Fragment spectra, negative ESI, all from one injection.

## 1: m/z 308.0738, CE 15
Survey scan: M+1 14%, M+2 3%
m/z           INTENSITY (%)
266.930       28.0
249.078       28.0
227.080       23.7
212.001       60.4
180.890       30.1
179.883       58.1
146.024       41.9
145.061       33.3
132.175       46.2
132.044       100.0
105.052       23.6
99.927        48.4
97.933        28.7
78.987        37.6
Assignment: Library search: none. Formula: undetermined. It comes off at 141 s.

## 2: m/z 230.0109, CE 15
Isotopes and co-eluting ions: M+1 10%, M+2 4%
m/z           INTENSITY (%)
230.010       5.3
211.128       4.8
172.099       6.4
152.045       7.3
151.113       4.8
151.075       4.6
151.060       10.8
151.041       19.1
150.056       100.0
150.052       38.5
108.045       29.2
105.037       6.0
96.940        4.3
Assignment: Likely formula C8H9NO5S ([M-H]-, ion C8H8NO5S-). A better scan would help confirm this. It comes off at 154 s.
Structure candidates for C8H9NO5S [M-H]-, most likely first: Paracetamol sulfate, CC(=O)Nc1ccc(OS(=O)(=O)O)cc1, p=0.29 | 2-Hydroxyacetanilide sulfate, CC(=O)Nc1ccccc1OS(=O)(=O)O, p=0.03 | not listed, p=0.68
Fragment ions: 108.045 C6H6NO- | 150.056 C8H8NO2- (SO3 lost) | 151.041 C8H7O3- (HNO2S lost)

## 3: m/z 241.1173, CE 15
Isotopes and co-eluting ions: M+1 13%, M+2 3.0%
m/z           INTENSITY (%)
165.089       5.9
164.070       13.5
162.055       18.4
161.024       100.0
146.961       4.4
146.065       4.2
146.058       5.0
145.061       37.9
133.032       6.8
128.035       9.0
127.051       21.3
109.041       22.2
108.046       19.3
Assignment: Likely formula C11H18N2O4 ([M-H]-, ion C11H17N2O4-). Likely class: Carboxylic acids and derivatives. A better scan would help confirm this. It comes off at 149 s.
Structure candidates for C11H18N2O4 [M-H]-, most likely first: CCC=CCC(=O)NC(CCC(N)=O)C(=O)O (in silico), p=0.11 | not listed, p=0.89
Fragment ions: 108.046 C6H6NO- | 109.041 C5H5N2O- | 127.051 C5H7N2O2- | 128.035 C5H6NO3- | 145.061 C5H9N2O3- (C6H8O lost) | 162.055 C9H8NO2- (C2H9NO2 lost) | 165.089 C5H13N2O4- (C6H4 lost)

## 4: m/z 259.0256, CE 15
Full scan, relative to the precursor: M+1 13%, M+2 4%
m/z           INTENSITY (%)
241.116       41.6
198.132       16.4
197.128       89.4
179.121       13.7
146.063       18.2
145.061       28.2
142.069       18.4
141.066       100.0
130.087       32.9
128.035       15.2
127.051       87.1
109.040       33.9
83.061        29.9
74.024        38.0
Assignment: Best ion formula, uncertain: C10H11O6S-. A better scan would help confirm this. Some main peaks are unassigned, so the spectrum may be mixed. It comes off at 159 s.

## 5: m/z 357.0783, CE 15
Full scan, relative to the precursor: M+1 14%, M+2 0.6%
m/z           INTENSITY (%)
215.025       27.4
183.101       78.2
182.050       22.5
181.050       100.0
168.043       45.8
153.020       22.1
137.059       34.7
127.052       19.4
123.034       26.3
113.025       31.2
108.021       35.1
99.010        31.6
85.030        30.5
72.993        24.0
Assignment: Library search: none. Formula: undetermined. It comes off at 139 s.

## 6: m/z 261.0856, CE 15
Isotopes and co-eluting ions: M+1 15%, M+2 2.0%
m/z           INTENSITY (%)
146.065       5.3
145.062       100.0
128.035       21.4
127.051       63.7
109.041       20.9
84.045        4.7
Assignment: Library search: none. Ranked ion formulas (unconfirmed): C13H13N2O4-, score 0.27; C6H18N2O7P-, score 0.09. It comes off at 142 s.

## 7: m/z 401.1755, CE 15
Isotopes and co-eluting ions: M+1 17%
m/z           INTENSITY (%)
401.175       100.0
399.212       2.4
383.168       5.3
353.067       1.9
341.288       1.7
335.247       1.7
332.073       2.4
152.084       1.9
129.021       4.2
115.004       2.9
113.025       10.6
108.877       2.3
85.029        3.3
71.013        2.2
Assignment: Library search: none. Ranked ion formulas (unconfirmed): C18H29N2O6S-, score 0.27. Neutral losses: H2O to 383.168. It comes off at 148 s.

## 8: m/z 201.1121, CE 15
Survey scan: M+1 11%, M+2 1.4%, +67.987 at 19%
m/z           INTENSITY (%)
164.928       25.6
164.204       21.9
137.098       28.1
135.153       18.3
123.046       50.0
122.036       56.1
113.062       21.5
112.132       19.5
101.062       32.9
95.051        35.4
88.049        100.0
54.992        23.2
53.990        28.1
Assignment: The ion is C10H17O4-. A better scan would help confirm this. Some main peaks are unassigned, so the spectrum may be mixed. It comes off at 161 s.

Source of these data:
Mass spectrometer: Waters SYNAPT G2-S
